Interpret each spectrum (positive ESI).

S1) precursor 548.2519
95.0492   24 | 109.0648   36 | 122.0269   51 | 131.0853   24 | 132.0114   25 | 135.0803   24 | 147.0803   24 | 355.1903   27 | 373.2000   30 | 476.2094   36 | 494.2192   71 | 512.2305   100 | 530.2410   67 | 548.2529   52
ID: Losses from the precursor: H2O to 530.2410, 2 H2O to 512.2305, 3 H2O to 494.2192. Ion C25H42NO10S+, likely [M+H]+ of C25H41NO10S; structure open. Estimated probability 0.78. Retention time: 8.8 min.

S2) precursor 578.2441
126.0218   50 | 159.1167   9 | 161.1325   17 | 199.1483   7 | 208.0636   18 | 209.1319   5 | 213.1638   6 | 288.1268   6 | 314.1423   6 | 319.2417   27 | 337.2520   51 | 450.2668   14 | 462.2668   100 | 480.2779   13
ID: Ion formula C26H44NO9S2+; adduct and structure open. Likely class: Steroids and steroid derivatives. Estimated probability 1.00. Retention time: 8.8 min.

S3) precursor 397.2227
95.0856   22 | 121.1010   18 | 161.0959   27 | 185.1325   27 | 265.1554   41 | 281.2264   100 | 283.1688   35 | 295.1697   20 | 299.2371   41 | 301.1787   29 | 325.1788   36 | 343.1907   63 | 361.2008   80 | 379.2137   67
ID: Losses from the precursor: 2 H2O to 361.2008, 3 H2O to 343.1907. By mass alone: 121.1010 C9H13+, 95.0856 C7H11+. No formula scored well. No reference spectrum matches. Retention time: 8.9 min.

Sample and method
Source: Homo sapiens
Method: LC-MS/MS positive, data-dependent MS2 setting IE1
Material: meconium
Data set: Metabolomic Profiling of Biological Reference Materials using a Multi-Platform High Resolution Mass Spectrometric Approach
Tags: Metabolomics, Biofluid
MassIVE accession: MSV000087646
